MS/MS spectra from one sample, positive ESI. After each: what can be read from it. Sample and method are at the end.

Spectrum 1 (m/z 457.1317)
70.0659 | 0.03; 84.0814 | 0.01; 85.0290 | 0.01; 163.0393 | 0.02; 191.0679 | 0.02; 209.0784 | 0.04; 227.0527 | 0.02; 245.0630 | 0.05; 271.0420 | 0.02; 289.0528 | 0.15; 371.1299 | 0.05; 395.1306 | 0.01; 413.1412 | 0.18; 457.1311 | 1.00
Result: Losses from the precursor: CO2 to 413.1412. By mass alone: 85.0290 C4H5O2+, 84.0814 C5H10N+. No formula scored well. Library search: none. CE 27.5.

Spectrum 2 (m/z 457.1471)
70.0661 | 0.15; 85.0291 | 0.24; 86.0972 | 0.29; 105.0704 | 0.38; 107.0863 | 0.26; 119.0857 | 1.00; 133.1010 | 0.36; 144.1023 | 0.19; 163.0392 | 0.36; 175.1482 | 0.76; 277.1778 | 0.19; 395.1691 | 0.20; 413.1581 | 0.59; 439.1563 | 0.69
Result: Losses from the precursor: CO2 to 413.1581. By mass alone: 144.1023 C7H14NO2+, 133.1010 C10H13+, 119.0857 C9H11+, 105.0704 C8H9+. No formula scored well. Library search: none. CE 27.5.

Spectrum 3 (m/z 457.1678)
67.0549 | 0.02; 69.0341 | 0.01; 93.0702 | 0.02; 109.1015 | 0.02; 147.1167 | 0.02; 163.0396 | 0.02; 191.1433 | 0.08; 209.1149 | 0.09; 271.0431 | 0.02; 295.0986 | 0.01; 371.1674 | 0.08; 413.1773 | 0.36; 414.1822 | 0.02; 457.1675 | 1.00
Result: C19H30NaO11+; most likely C19H30O11 as [M+Na]+. No structure assigned. CE 27.5.

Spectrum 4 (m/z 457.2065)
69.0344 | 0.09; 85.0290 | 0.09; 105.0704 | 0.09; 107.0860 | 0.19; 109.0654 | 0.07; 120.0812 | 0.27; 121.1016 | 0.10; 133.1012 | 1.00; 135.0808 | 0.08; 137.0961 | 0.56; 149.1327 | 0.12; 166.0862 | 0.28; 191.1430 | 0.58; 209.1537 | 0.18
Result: Losses from the precursor: C12H20O10 to 133.1012. By mass alone: 149.1327 C11H17+, 137.0961 C9H13O+, 135.0808 C9H11O+, 133.1012 C10H13+, 121.1016 C9H13+, 120.0812 C8H10N+, 109.0654 C7H9O+, 107.0860 C8H11+, 105.0704 C8H9+, 85.0290 C4H5O2+. Often a marker: 120.0812 (phenylalanine immonium); isomers are possible. No formula scored well. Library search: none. CE 27.5.

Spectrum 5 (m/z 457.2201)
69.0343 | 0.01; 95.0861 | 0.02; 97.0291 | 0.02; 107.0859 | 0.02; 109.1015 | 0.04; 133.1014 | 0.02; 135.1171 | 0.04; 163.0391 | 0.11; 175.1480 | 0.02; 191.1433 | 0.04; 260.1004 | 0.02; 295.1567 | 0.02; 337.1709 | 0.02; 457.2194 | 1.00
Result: Best ion formula, uncertain: C24H34NaO7+. Estimated probability 0.64. CE 27.5.
Assigned peaks: 69.0343 C4H5O+ | 95.0861 C7H11+ | 97.0291 C5H5O2+ | 107.0859 C8H11+ | 109.1015 C8H13+ | 133.1014 C10H13+ | 135.1171 C10H15+ | 163.0391 C9H7O3+ | 175.1480 C13H19+ | 191.1433 C13H19O+ | 457.2194 precursor

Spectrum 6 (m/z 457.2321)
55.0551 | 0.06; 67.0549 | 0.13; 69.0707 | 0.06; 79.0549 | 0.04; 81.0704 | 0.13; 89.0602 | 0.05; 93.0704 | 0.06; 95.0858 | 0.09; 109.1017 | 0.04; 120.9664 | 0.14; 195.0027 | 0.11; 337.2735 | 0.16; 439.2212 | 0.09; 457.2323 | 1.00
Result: Composition C21H39NaO7P+; not identified further. Class: Glycerophospholipids. Estimated probability 0.98. CE 27.5.
Assigned peaks: 55.0551 C4H7+ | 67.0549 C5H7+ | 69.0707 C5H9+ | 79.0549 C6H7+ | 81.0704 C6H9+ | 89.0602 C4H9O2+ | 93.0704 C7H9+ | 95.0858 C7H11+ | 109.1017 C8H13+ | 195.0027 C3H9NaO6P+ | 439.2212 C21H37NaO6P+ (H2O lost) | 457.2323 precursor

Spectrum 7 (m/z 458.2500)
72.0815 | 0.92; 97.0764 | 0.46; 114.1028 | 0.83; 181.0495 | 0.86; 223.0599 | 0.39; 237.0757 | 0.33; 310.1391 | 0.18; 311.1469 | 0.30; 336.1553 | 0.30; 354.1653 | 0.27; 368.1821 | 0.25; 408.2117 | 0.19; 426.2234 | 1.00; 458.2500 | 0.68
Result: Losses from the precursor: CH4O to 426.2234. By mass alone: 114.1028 C5H12N3+, 97.0764 C5H9N2+. No formula scored well. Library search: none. CE 27.5.

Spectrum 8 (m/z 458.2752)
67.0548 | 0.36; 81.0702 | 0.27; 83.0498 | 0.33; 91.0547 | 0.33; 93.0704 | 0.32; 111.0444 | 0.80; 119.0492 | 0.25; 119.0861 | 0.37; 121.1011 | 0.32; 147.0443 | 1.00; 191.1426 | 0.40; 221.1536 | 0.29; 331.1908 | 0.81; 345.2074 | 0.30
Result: Best ion formula, uncertain: C23H40NO8+. Estimated probability 0.60. CE 27.5.
Assigned peaks: 67.0548 C5H7+ | 81.0702 C6H9+ | 83.0498 C5H7O+ | 91.0547 C7H7+ | 93.0704 C7H9+ | 111.0444 C6H7O2+ | 119.0492 C8H7O+ | 119.0861 C9H11+ | 121.1011 C9H13+ | 147.0443 C9H7O2+ | 191.1426 C13H19O+ | 221.1536 C14H21O2+ | 331.1908 C20H27O4+ | 345.2074 C21H29O4+

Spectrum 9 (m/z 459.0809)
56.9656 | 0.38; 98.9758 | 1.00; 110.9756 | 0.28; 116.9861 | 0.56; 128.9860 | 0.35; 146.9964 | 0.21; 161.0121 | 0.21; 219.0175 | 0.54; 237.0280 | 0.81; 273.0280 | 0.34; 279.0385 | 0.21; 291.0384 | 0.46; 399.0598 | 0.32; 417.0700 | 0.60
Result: Probably not a sample metabolite as such: calcium adduct ion, CaC17H23O12+. Estimated probability 0.80. CE 27.5.

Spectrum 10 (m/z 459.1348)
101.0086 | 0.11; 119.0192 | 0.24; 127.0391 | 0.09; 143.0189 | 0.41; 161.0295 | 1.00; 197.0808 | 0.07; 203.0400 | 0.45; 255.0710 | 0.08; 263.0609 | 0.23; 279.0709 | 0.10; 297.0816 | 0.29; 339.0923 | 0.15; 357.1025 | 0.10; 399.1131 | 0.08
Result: Losses from the precursor: C6H10O5 to 297.0816. By mass alone: 127.0391 C6H7O3+. No formula scored well. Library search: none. CE 27.5.

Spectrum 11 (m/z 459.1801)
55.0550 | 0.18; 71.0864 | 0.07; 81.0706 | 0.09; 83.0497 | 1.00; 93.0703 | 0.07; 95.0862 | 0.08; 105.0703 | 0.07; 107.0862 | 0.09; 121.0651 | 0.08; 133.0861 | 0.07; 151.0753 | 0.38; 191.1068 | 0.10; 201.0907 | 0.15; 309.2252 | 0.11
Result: Tentative formulas, best first: C28H27O6+, score 0.82. Assuming C28H27O6+: assigned ions: 201.0907 C13H13O2+, 191.1068 C12H15O2+, 151.0753 C9H11O2+, 121.0651 C8H9O+, 107.0862 C8H11+, 105.0703 C8H9+, 95.0862 C7H11+, 93.0703 C7H9+, 83.0497 C5H7O+, 81.0706 C6H9+, 71.0864 C5H11+, 55.0550 C4H7+. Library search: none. CE 27.5.

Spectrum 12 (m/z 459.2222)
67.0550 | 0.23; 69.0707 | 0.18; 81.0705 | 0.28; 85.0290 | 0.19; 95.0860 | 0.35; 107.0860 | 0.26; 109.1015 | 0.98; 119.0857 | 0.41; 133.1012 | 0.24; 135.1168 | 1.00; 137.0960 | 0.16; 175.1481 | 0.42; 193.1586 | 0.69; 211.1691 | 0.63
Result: Tentatively CC1=CC(=O)CC(C)(C)C1CCC(C)OC1OC(COC(=O)CC(=O)O)C(O)C(O)C1O or a related isomer (C22H34O10, [M+H]+). Estimated probability 0.67. CE 27.5.
Assigned peaks: 67.0550 C5H7+ | 69.0707 C5H9+ | 81.0705 C6H9+ | 85.0290 C4H5O2+ | 95.0860 C7H11+ | 107.0860 C8H11+ | 109.1015 C8H13+ | 119.0857 C9H11+ | 133.1012 C10H13+ | 135.1168 C10H15+ | 137.0960 C9H13O+ | 175.1481 C13H19+ | 193.1586 C13H21O+ | 211.1691 C13H23O2+
Ranked candidates for C22H34O10 [M+H]+: CC1=CC(=O)CC(C)(C)C1CCC(C)OC1OC(COC(=O)CC(=O)O)C(O)C(O)C1O 0.67 | not listed 0.33

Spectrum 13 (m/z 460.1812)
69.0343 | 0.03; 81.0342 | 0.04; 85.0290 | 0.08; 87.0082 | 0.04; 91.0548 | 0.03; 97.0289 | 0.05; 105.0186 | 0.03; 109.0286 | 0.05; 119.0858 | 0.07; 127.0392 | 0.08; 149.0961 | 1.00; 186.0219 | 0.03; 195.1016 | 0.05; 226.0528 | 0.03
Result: By mass alone: 149.0961 C10H13O+, 127.0392 C6H7O3+, 119.0858 C9H11+, 97.0289 C5H5O2+, 85.0290 C4H5O2+. No formula scored well. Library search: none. CE 27.5.

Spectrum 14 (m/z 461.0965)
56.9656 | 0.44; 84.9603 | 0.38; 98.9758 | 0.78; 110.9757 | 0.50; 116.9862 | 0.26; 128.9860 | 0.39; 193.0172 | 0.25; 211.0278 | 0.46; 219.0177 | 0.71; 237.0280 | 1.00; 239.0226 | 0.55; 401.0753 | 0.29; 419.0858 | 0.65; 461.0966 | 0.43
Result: Probably not a sample metabolite as such: calcium adduct ion, CaC17H25O12+. Estimated probability 0.78. CE 27.5.

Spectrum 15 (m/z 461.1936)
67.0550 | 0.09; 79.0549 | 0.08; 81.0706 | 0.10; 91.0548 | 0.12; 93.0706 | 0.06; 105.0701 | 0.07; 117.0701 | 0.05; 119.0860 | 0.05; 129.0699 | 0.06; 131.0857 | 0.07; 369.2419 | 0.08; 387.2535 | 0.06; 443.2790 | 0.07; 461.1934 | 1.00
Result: By mass alone: 131.0857 C10H11+, 129.0699 C10H9+, 119.0860 C9H11+, 117.0701 C9H9+, 105.0701 C8H9+, 91.0548 C7H7+. Often a marker: 91.0548 (benzyl or tropylium); isomers are possible. No formula scored well. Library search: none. CE 27.5.

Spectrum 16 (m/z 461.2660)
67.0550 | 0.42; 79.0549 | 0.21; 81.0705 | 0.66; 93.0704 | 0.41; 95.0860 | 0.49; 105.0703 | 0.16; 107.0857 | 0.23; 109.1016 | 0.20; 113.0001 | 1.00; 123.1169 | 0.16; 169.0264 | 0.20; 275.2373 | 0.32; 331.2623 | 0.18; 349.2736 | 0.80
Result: Tentative formulas, best first: C23H42O7P+, score 0.51; C28H38NaO4+, score 0.09. If right, neutral C23H41O7P, [M+H]+. Assuming C23H42O7P+: peaks explained: 349.2736 C22H37O3+, 275.2373 C19H31O+, 169.0264 C4H10O5P+, 123.1169 C9H15+, 113.0001 CH6O4P+, 109.1016 C8H13+, 107.0857 C8H11+, 105.0703 C8H9+, 95.0860 C7H11+, 93.0704 C7H9+, 81.0705 C6H9+, 79.0549 C6H7+, 67.0550 C5H7+. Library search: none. CE 27.5.

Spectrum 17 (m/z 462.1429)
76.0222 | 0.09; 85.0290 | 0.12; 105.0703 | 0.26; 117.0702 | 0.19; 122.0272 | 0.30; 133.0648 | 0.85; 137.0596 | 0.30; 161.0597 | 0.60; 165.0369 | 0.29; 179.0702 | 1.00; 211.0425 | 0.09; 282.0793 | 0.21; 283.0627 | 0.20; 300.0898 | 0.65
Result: Best ion formula, uncertain: C19H28NO10S+. Estimated probability 0.84. CE 27.5.
Assigned peaks: 76.0222 C2H6NS+ | 85.0290 C4H5O2+ | 105.0703 C8H9+ | 117.0702 C9H9+ | 122.0272 C3H8NO2S+ | 133.0648 C9H9O+ | 137.0596 C8H9O2+ | 161.0597 C10H9O2+ | 165.0369 C9H9OS+ | 179.0702 C10H11O3+ | 211.0425 C10H11O3S+ | 282.0793 C13H16NO4S+ | 300.0898 C13H18NO5S+

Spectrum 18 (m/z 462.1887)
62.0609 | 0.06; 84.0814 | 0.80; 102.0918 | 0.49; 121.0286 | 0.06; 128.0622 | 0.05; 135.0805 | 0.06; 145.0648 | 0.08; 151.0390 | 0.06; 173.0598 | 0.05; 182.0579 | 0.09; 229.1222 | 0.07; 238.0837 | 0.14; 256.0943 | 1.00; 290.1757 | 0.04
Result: By mass alone: 135.0805 C9H11O+, 102.0918 C5H12NO+, 84.0814 C5H10N+. Often a marker: 84.0814 (lysine or pipecolate immonium); isomers are possible. Tentative formulas, best first: C20H33NO9P+, score 0.33; C25H29NNaO6+, score 0.10. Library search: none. CE 27.5.

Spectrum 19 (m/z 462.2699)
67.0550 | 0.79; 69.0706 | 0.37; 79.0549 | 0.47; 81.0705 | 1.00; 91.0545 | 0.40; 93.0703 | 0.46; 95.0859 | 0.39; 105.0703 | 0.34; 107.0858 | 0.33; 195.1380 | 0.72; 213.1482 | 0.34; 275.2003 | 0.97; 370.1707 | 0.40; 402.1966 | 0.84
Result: By mass alone: 107.0858 C8H11+, 105.0703 C8H9+, 95.0859 C7H11+, 93.0703 C7H9+, 91.0545 C7H7+, 81.0705 C6H9+. Often a marker: 91.0545 (benzyl or tropylium); isomers are possible. No formula scored well. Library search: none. CE 27.5.

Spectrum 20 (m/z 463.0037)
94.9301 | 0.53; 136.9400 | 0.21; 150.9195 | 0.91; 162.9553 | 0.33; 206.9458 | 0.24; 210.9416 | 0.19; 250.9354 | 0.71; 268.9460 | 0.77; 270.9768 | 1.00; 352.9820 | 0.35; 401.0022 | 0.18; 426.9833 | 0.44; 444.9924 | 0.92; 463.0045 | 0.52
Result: Likely inorganic or metal-containing ion. Estimated probability 0.65. CE 27.5.

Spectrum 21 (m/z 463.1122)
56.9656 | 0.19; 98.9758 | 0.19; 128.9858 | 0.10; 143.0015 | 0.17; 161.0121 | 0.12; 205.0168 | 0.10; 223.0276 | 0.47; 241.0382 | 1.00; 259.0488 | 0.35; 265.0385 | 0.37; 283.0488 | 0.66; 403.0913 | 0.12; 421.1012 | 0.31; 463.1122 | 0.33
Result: Losses from the precursor: C2H2O to 421.1012, C2H4O2 to 403.0913, C6H12O6 to 283.0488. No formula scored well. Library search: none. CE 27.5.

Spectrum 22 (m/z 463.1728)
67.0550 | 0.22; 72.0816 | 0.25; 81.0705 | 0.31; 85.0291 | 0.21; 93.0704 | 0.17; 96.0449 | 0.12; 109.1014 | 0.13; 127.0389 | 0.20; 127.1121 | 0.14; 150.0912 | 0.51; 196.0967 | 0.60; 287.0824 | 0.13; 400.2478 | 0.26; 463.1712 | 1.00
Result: By mass alone: 150.0912 C9H12NO+, 127.1121 C8H15O+, 127.0389 C6H7O3+, 109.1014 C8H13+, 96.0449 C5H6NO+, 93.0704 C7H9+, 85.0291 C4H5O2+, 81.0705 C6H9+. No formula scored well. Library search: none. CE 27.5.

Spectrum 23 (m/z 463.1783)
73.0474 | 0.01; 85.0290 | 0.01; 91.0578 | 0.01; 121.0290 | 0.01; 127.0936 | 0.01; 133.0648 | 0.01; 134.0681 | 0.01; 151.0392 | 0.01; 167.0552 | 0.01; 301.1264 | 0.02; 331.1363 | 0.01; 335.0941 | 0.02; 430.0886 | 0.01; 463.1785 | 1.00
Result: Best ion formula, uncertain: C18H32NaO12+. Estimated probability 0.86. CE 27.5.
Assigned peaks: 85.0290 C4H5O2+ | 121.0290 C7H5O2+ | 133.0648 C9H9O+ | 151.0392 C8H7O3+ | 167.0552 C5H11O6+ | 301.1264 C12H22NaO7+ | 331.1363 C13H24NaO8+ | 463.1785 precursor

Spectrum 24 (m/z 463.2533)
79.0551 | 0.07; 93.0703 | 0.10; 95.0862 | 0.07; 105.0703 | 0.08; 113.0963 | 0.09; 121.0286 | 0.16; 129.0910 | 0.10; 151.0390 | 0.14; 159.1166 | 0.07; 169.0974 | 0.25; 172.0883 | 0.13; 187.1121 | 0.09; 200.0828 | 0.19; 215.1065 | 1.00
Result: By mass alone: 169.0974 C8H13N2O2+, 159.1166 C12H15+, 129.0910 C7H13O2+, 113.0963 C7H13O+, 105.0703 C8H9+, 95.0862 C7H11+, 93.0703 C7H9+. No formula scored well. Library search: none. CE 27.5.

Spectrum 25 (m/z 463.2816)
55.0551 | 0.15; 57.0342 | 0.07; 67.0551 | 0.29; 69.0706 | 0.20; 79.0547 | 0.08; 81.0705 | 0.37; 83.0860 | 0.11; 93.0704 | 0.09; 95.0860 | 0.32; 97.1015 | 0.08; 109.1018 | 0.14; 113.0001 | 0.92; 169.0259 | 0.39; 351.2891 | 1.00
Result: By mass alone: 109.1018 C8H13+, 97.1015 C7H13+, 95.0860 C7H11+, 93.0704 C7H9+, 83.0860 C6H11+, 81.0705 C6H9+, 79.0547 C6H7+. Tentative formulas, best first: C23H44O7P+, score 0.49. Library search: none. CE 27.5.

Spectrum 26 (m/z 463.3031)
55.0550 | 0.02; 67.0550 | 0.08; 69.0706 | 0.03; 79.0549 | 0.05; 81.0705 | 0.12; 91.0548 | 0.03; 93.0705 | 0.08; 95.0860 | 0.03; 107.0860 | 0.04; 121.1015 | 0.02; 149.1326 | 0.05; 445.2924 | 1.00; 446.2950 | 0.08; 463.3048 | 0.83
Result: C25H44NaO6+; most likely C25H44O6 as [M+Na]+. No structure assigned. Estimated probability 0.82. CE 27.5.
Assigned peaks: 67.0550 C5H7+ | 79.0549 C6H7+ | 81.0705 C6H9+ | 93.0705 C7H9+ | 107.0860 C8H11+ | 149.1326 C11H17+ | 445.2924 C25H42NaO5+ (H2O lost) | 463.3048 precursor

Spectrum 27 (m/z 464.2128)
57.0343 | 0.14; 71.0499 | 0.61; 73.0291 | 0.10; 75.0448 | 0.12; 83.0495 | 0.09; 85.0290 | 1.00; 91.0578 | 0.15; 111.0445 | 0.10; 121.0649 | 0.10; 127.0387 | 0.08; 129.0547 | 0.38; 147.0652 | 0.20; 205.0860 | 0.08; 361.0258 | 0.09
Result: Tentatively CC1OC(OCC2OC(OCCc3ccc(O)cc3)C(O)C(O)C2O)C(O)C(O)C1O or a related isomer (C20H30O11, [M+NH4]+). Estimated probability 0.51. CE 27.5.
Assigned peaks: 57.0343 C3H5O+ | 71.0499 C4H7O+ | 73.0291 C3H5O2+ | 75.0448 C3H7O2+ | 83.0495 C5H7O+ | 85.0290 C4H5O2+ | 111.0445 C6H7O2+ | 121.0649 C8H9O+ | 127.0387 C6H7O3+ | 129.0547 C6H9O3+ | 147.0652 C6H11O4+ | 205.0860 C12H13O3+
Ranked candidates for C20H30O11 [M+NH4]+: crosatoside B, CC1OC(OC2C(OCCc3ccc(O)cc3)OC(CO)C(O)C2O)C(O)C(O)C1O 0.08 | CC1OC(OCC2OC(Oc3ccc(CCO)cc3)C(O)C(O)C2O)C(O)C(O)C1O 0.07 | CC1OC(OCC2OC(OCCc3ccc(O)cc3)C(O)C(O)C2O)C(O)C(O)C1O 0.05 | not listed 0.80

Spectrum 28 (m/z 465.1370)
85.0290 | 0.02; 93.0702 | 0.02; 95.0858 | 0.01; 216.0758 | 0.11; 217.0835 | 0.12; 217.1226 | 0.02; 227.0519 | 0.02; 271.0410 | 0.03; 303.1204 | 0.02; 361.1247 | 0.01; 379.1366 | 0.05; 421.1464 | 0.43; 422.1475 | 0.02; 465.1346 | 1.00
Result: Losses from the precursor: C3H2O3 to 379.1366. By mass alone: 93.0702 C7H9+. No formula scored well. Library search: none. CE 27.5.

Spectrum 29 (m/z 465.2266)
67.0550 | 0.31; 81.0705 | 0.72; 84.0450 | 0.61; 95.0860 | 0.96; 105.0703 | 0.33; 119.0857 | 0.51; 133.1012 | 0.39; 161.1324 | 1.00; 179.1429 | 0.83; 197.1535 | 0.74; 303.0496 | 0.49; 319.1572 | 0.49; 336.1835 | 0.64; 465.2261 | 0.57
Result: Losses from the precursor: C5H7NO3 to 336.1835. Tentative formulas, best first: C20H37N2O8S+, score 0.71. Assuming C20H37N2O8S+: fragment formulas: 336.1835 C15H30NO5S+, 319.1572 C15H27O5S+, 197.1535 C12H21O2+, 179.1429 C12H19O+, 161.1324 C12H17+, 133.1012 C10H13+, 119.0857 C9H11+, 105.0703 C8H9+, 95.0860 C7H11+, 84.0450 C4H6NO+, 81.0705 C6H9+, 67.0550 C5H7+. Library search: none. CE 27.5.

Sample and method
Species named by the depositors: Leonurus japonicus
Instrument: Q Exactive
Data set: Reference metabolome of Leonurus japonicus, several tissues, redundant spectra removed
